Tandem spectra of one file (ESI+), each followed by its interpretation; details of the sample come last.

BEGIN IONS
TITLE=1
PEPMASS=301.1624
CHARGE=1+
59.0488 49 C3H7O+
69.0695 32 C5H9+
117.0541 75 C5H9O3+
157.0491 58 C7H9O4+
185.0804 27 C9H13O4+
226.0728 17
241.0967 95
255.1125 74
283.1073 43
301.1624 100 C15H25O6+ (precursor)
END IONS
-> Best ion formula, uncertain: C15H25O6+. This scan alone may not settle the call. Confidence 0.83. Retention time: 8.3 min.

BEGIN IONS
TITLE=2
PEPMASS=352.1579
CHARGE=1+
117.0540 8 C5H9O3+
159.0647 100 C7H11O4+
200.0777 4
233.1010 22 C10H17O6+
275.1103 10
289.1405 6
306.1688 5
317.1389 9
334.1645 10
335.1481 8
END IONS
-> [M+NH4]+ of C14H22O9; a weak lead is [2-acetyloxy-3-(2,3-diacetyloxypropoxy)propyl] acetate, CC(=O)OCC(COCC(COC(C)=O)OC(C)=O)OC(C)=O or something close to it. Confidence 0.51. Retention time: 8.5 min.
Ranked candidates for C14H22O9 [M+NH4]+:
  [2-acetyloxy-3-(2,3-diacetyloxypropoxy)propyl] acetate, CC(=O)OCC(COCC(COC(C)=O)OC(C)=O)OC(C)=O, p=0.34
  CC(=O)OCC(COC(C)=O)OC(COC(C)=O)COC(C)=O, p=0.11
  CC(=O)OCC(COC(C)=O)OCC(COC(C)=O)OC(C)=O, p=0.07
  not listed, p=0.48

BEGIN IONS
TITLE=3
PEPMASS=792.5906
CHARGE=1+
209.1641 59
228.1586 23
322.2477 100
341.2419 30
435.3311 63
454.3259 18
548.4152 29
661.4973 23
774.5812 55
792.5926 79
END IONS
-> Precursor loses H2O to 774.5812. Formula: undetermined. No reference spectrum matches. Retention time: 8.3 min.

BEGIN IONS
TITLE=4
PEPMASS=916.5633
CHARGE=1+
87.0435 27 C4H7O2+
89.0592 100 C4H9O2+
107.0695 7 C4H11O3+
113.0591 2
117.0902 3
131.0697 8 C6H11O3+
133.0854 84 C6H13O3+
175.0956 4
177.1115 14 C8H17O4+
END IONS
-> Likely OCCOCCOCCOCCOCCOCCOCCOCCOCCOCCOCCOCCOCCOCCOCCOCCOCCOCCOCCOCCO (C40H82O21, [M+NH4]+). Likely class: Organooxygen compounds. Confidence 0.77. Retention time: 8.4 min.
Ranked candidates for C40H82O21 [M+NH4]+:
  OCCOCCOCCOCCOCCOCCOCCOCCOCCOCCOCCOCCOCCOCCOCCOCCOCCOCCOCCOCCO, p=0.77
  not listed, p=0.23

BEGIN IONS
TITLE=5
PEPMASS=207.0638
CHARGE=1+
149.0228 100 C8H5O3+
207.0646 45 C11H11O4+ (precursor)
END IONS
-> The ion is C11H11O4+. This scan alone may not settle the call. Confidence 0.97. Retention time: 8.5 min.

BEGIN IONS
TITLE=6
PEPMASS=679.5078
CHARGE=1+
117.0541 21 C5H9O3+
209.1641 53 C12H21N2O+
210.1485 31 C12H20NO2+
326.2792 21 C18H36N3O2+
336.2269 37 C18H30N3O3+
435.3315 31 C24H43N4O3+
436.3151 17 C24H42N3O4+
452.3583 20 C24H46N5O3+
661.4990 31 C36H65N6O5+
679.5092 100 C36H67N6O6+ (precursor)
END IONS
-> [M+H]+ of C36H66N6O6; best candidate, uncertain: O=C1CCCCC(=O)NCCCCCCNC(=O)CCCCC(=O)NCCCCCCNC(=O)CCCCC(=O)NCCCCCCN1. This scan alone may not settle the call. Confidence 0.54. Retention time: 8.2 min.
Ranked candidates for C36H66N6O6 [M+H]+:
  O=C1CCCCC(=O)NCCCCCCNC(=O)CCCCC(=O)NCCCCCCNC(=O)CCCCC(=O)NCCCCCCN1, p=0.54
  not listed, p=0.46

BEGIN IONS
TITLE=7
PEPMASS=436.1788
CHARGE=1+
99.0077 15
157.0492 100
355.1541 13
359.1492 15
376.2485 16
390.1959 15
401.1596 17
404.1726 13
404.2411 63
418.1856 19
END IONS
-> Best ion formula, uncertain: C18H30NO11+. Retention time: 8.7 min.

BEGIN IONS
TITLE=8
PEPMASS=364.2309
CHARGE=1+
99.0074 29 C4H3O3+
117.0178 60 C4H5O4+
117.0902 14 C6H13O2+
185.0804 100 C9H13O4+
268.2367 14
292.0504 20
301.1649 47
328.1905 17
346.1649 33
347.1483 19
END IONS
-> Likely formula C17H30O7 ([M+NH4]+, ion C17H34NO7+). Confidence 0.82. Retention time: 8.6 min.

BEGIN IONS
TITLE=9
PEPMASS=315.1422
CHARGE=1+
59.0488 22 C3H7O+
69.0695 21 C5H9+
87.0800 11 C5H11O+
99.0072 16 C4H3O3+
117.0178 17 C4H5O4+
131.0699 5 C6H11O3+
185.0803 100 C9H13O4+
269.1532 3
297.1199 3
297.1497 3
END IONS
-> Best ion formula, uncertain: C15H23O7+. Confidence 0.85. Retention time: 8.7 min.
Ranked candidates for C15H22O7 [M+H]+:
  CC1(C)COC(=O)C=CC(=O)OCC(C)(C)COC(=O)OC1 (in silico), p=0.12
  not listed, p=0.88

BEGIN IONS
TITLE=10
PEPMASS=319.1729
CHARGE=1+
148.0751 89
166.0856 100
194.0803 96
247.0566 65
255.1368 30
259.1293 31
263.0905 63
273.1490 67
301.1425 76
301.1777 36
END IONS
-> Best ion formula, uncertain: C15H27O7+. This ion alone may not settle the call. Retention time: 8.5 min.

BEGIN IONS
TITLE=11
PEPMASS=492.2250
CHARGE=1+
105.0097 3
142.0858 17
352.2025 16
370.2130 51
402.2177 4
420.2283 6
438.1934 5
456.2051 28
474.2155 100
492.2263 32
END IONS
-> Precursor loses H2O to 474.2155, 2 H2O to 456.2051. Fragments with one fitting formula: 142.0858 C7H12NO2+. Formula: undetermined. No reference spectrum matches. Retention time: 8.7 min.

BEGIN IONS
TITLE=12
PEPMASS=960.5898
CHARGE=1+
87.0435 26 C4H7O2+
89.0592 100 C4H9O2+
107.0698 5 C4H11O3+
113.0588 3
115.0749 2
117.0906 4 C6H13O2+
131.0697 9 C6H11O3+
133.0854 81 C6H13O3+
175.0959 3
177.1114 14 C8H17O4+
END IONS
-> Likely OCCOCCOCCOCCOCCOCCOCCOCCOCCOCCOCCOCCOCCOCCOCCOCCOCCOCCOCCOCCOCCO (C42H86O22, [M+NH4]+). Likely class: Organooxygen compounds. Confidence 0.77. Retention time: 8.7 min.
Ranked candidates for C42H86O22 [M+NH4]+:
  OCCOCCOCCOCCOCCOCCOCCOCCOCCOCCOCCOCCOCCOCCOCCOCCOCCOCCOCCOCCOCCO, p=0.77
  not listed, p=0.23

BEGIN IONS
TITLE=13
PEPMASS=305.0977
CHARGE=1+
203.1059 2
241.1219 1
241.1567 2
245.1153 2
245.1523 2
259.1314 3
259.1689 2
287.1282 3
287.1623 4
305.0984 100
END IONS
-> The ion is C14H18NaO6+. This ion alone may not settle the call. Retention time: 8.6 min.

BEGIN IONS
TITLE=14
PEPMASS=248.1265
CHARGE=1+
83.0851 13 C6H11+
100.1115 17 C6H14N+
148.0388 100 C8H6NO2+
149.0228 61 C8H5O3+
166.0493 2
167.0335 2
230.1167 43 C14H16NO2+
248.1270 14 C14H18NO3+ (precursor)
END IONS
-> Likely 2-(cyclohexylcarbamoyl)benzoic acid, O=C(O)c1ccccc1C(=O)NC1CCCCC1 (C14H17NO3, [M+H]+). Likely class: Benzene and substituted derivatives. Confidence 0.76. Retention time: 8.4 min.
Ranked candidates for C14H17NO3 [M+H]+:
  2-(cyclohexylcarbamoyl)benzoic acid, O=C(O)c1ccccc1C(=O)NC1CCCCC1, p=0.76
  not listed, p=0.24

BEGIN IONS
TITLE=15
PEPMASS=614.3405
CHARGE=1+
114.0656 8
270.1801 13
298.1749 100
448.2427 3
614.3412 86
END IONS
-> Formula candidates: C33H48N3O8+ 0.62. If right, neutral C33H47N3O8, [M+H]+. Under C33H48N3O8+: fragment formulas: 298.1749 C14H24N3O4+, 270.1801 C13H24N3O3+, 114.0656 C4H8N3O+. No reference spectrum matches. Retention time: 8.6 min.

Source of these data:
Source given for the study: environmental samples
Acquired on: LTQ Orbitrap Elite
Preparation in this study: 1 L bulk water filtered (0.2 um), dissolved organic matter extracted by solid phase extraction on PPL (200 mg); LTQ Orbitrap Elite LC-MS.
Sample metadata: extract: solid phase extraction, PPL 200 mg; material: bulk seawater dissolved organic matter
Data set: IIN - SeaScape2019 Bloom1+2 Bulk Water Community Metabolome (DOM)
